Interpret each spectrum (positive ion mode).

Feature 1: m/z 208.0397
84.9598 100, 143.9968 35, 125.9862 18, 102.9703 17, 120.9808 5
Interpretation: Reads as calcium adduct ion (CaC7H10N3O2+). (p = 0.80). It comes off at 10.1 min.

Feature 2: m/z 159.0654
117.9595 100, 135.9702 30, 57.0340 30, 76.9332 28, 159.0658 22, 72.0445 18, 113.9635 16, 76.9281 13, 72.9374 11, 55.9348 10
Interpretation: C7H11O4+; most likely C7H10O4 as [M+H]+. No structure assigned. Some main peaks are unassigned, so the spectrum may be mixed. It comes off at 10.2 min.

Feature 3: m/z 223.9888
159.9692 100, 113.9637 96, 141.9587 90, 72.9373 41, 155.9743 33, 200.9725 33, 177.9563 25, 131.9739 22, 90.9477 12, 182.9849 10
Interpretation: Likely inorganic or metal-containing ion. (p = 0.80). It comes off at 10.2 min.

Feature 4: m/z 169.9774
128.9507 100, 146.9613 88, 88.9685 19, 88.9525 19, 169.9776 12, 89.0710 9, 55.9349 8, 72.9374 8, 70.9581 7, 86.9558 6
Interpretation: Likely inorganic or metal-containing ion. (p = 0.80). It comes off at 10.2 min.

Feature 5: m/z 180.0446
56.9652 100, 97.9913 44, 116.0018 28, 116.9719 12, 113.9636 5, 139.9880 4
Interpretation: Reads as calcium adduct ion (CaC6H10N3O+). (p = 0.94). It comes off at 10.2 min.

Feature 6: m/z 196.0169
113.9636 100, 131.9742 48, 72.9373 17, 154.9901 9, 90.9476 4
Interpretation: Likely inorganic or metal-containing ion. (p = 0.80). It comes off at 10.2 min.

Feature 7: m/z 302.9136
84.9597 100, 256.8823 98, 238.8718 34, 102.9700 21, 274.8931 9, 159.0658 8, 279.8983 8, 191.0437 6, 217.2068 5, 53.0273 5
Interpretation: Likely inorganic or metal-containing ion. (p = 0.80). It comes off at 10.2 min.

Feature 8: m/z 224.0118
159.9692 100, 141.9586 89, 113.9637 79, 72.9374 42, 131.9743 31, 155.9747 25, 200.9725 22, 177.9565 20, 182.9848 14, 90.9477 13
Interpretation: Likely inorganic or metal-containing ion. (p = 0.80). It comes off at 10.2 min.

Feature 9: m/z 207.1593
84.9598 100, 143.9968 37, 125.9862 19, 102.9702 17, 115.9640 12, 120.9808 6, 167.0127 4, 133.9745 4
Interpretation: Best ion formula, uncertain: C10H23O4+. The call may need more than this one scan. Some main peaks are unassigned, so the spectrum may be mixed. It comes off at 10.2 min.

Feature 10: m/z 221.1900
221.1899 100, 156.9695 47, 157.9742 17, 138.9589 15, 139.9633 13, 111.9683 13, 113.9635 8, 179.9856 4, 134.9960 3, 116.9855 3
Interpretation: Likely inorganic or metal-containing ion. (p = 0.80). It comes off at 10.2 min.

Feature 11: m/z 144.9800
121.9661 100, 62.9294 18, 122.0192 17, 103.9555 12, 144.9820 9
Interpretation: Likely inorganic or metal-containing ion. (p = 0.80). It comes off at 10.2 min.

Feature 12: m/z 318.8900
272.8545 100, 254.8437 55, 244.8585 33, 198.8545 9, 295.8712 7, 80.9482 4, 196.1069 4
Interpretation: Likely inorganic or metal-containing ion. (p = 0.80). It comes off at 10.3 min.

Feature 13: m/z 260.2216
260.2218 100 precursor, 116.0705 43 C5H10NO2+, 102.0549 19 C4H8NO2+, 73.0285 15 C3H5O2+, 88.0758 8 C4H10NO+, 242.2116 4 C14H28NO2+, 214.2177 3, 182.1901 2 C12H24N+, 71.0853 2 C5H11+, 239.1089 2
Interpretation: Likely CCCCCCCCCCNC(C(=O)O)C(C)O or a close isomer (C14H29NO3, [M+H]+). (p = 0.71). It comes off at 10.3 min.
Structure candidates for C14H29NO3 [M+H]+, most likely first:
- CCCCCCCCCCNC(C(=O)O)C(C)O: 20%
- CCCCCCCCC(C)NC(C(=O)O)C(C)O: 4%
- none of these: 76%

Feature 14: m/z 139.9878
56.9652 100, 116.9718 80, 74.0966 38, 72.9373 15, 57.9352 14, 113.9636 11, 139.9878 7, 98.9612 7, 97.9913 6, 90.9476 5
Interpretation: Likely inorganic or metal-containing ion. (p = 0.80). It comes off at 10.3 min.

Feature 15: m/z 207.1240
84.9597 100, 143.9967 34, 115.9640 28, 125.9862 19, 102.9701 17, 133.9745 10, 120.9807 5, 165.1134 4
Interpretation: Best ion formula, uncertain: C10H15N4O+. Another ion of the same compound would help confirm this. Some main peaks are unassigned, so the spectrum may be mixed. It comes off at 10.3 min.

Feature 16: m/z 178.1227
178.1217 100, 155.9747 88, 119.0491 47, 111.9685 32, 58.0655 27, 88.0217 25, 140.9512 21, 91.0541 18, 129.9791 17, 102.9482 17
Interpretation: Best ion formula, uncertain: C11H16NO+. The call may need more than this one scan. It comes off at 10.3 min.

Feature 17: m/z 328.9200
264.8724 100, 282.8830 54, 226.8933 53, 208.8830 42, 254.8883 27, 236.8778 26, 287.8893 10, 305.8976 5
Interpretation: Likely inorganic or metal-containing ion. (p = 0.80). It comes off at 10.3 min.

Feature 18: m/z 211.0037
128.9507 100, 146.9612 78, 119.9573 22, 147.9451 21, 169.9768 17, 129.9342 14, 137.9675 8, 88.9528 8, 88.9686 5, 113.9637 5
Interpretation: Likely inorganic or metal-containing ion. (p = 0.80). It comes off at 10.3 min.

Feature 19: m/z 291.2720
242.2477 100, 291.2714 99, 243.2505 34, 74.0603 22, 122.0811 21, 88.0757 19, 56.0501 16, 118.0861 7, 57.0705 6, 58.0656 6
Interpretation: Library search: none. Formula: undetermined. Small ions: 88.0757 C4H10NO+, 74.0603 C3H8NO+, 58.0656 C3H8N+, 57.0705 C4H9+, 56.0501 C3H6N+. It comes off at 10.3 min.

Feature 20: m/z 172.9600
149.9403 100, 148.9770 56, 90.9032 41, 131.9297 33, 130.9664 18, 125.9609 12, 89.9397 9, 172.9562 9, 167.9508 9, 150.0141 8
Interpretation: Likely inorganic or metal-containing ion. (p = 0.80). It comes off at 10.3 min.

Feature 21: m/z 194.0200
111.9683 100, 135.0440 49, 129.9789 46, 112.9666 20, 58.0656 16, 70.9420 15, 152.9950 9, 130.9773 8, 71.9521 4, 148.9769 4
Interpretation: Likely inorganic or metal-containing ion. (p = 0.80). It comes off at 10.3 min.

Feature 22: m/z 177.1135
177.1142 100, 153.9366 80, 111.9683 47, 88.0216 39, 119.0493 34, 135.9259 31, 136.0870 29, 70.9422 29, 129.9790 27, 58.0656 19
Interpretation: The ion is C9H13N4+. Another ion of the same compound would help confirm this. It comes off at 10.4 min.

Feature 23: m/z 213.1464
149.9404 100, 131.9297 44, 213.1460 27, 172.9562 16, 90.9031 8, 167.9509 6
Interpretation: Likely inorganic or metal-containing ion. (p = 0.80). It comes off at 10.4 min.

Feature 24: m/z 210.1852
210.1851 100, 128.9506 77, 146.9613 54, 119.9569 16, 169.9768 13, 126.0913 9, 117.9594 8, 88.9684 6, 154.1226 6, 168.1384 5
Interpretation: Likely inorganic or metal-containing ion. (p = 0.80). It comes off at 10.4 min.

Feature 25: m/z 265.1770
265.1772 100 precursor, 207.1354 26 C11H20NaO2+, 177.1278 8 C12H17O+, 190.9010 7, 70.9070 6, 51.9622 5, 63.9320 5, 54.9833 5
Interpretation: Best ion formula, uncertain: C14H26NaO3+. (p = 0.74). It comes off at 10.4 min.

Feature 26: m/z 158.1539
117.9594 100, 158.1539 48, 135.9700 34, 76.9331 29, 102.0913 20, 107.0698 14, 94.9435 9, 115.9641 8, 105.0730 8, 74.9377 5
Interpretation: Best ion formula, uncertain: C9H20NO+. Some main peaks are unassigned, so the spectrum may be mixed. It comes off at 10.4 min.

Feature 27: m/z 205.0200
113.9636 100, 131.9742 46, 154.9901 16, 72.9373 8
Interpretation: Likely inorganic or metal-containing ion. (p = 0.80). It comes off at 10.4 min.

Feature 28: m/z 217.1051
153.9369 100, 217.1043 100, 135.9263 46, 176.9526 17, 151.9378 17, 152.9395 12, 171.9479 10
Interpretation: Likely inorganic or metal-containing ion. This scan alone may not settle the call. (p = 0.78). It comes off at 10.4 min.

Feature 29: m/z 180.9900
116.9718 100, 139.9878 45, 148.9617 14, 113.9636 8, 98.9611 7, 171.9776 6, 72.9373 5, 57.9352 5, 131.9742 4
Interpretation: Likely inorganic or metal-containing ion. (p = 0.80). It comes off at 10.5 min.

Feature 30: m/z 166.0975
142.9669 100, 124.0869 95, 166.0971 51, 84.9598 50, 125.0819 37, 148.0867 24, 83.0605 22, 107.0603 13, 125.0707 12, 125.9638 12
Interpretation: C8H12N3O+; most likely C8H11N3O as [M+H]+. No structure assigned. It comes off at 10.5 min.

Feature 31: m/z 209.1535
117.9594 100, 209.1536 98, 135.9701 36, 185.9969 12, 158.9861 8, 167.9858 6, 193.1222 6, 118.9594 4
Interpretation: Best ion formula, uncertain: C13H21O2+. The call may need more than this one scan. Some main peaks are unassigned, so the spectrum may be mixed. It comes off at 10.5 min.

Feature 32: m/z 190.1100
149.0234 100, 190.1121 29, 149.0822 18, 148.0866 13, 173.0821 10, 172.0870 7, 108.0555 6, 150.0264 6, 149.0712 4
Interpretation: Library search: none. Formula: undetermined. Small ions: 149.0822 C7H9N4+, 148.0866 C8H10N3+, 108.0555 C5H6N3+. It comes off at 10.5 min.

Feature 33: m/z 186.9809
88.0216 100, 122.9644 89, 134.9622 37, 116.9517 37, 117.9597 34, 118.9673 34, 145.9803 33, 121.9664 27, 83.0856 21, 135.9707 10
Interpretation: Likely inorganic or metal-containing ion. (p = 0.80). It comes off at 10.5 min.

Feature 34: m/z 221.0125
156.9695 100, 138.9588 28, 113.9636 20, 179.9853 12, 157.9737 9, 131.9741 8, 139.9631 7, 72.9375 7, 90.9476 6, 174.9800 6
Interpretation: Likely inorganic or metal-containing ion. (p = 0.80). It comes off at 10.5 min.

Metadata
Acquired on: Q Exactive
This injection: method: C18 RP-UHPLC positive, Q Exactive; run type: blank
Title: cheese cultures - Jan 2018
Keywords: cheese, bacteria, fungi, untargeted
